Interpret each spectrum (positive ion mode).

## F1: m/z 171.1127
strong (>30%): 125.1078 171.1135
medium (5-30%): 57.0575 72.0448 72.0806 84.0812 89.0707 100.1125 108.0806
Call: Small ions: 108.0806 C7H10N+, 100.1125 C6H14N+, 89.0707 C3H9N2O+, 84.0812 C5H10N+, 72.0806 C4H10N+, 72.0448 C3H6NO+. It comes off at 10.1 min.

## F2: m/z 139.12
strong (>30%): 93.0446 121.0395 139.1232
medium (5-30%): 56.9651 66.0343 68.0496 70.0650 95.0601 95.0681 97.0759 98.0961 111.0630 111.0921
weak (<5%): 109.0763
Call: Not annotated. It comes off at 10.0 min.

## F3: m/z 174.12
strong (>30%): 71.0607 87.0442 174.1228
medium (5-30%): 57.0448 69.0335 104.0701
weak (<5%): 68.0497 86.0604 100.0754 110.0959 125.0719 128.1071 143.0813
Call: Not annotated. It comes off at 10.0 min.

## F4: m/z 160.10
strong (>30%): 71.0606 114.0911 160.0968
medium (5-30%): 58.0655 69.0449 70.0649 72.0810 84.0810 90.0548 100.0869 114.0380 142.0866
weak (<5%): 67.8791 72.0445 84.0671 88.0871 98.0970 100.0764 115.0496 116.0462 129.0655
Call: No annotation. It comes off at 10.1 min.

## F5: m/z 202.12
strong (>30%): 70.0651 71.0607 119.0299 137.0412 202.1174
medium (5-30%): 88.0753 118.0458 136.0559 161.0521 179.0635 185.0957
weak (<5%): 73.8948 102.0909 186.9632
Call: Small ions: 88.0753 C4H10NO+, 71.0607 C3H7N2+, 70.0651 C4H8N+. Commonly read as 70.0651 (proline immonium), though other structures fit. It comes off at 10.0 min.

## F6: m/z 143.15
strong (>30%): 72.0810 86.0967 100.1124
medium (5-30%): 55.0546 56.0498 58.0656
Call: The ion at 72.0810 would be the monomer if this is a proton-bound dimer. It comes off at 10.0 min.

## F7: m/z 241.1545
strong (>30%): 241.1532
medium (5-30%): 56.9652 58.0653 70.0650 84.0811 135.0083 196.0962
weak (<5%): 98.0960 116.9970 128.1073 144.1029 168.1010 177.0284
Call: Small ions: 128.1073 C7H14NO+, 84.0811 C5H10N+, 70.0650 C4H8N+, 58.0653 C3H8N+. Commonly read as 84.0811 (lysine or pipecolate immonium), 70.0650 (proline immonium), though other structures fit. It comes off at 10.0 min.

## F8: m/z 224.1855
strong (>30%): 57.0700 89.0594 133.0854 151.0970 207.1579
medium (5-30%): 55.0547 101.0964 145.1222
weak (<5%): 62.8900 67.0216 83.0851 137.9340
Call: No confident match or formula. It comes off at 10.1 min.

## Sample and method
Organism or sample type: Homo sapiens
Instrument: Q Exactive
Clinical group: resistant hypertension patients
Extract: chloroform/methanol/water (1:3:1)
Method: pHILIC, Q Exactive, positive mode MS/MS
Material: urine
Smoking: NonSmoker
Data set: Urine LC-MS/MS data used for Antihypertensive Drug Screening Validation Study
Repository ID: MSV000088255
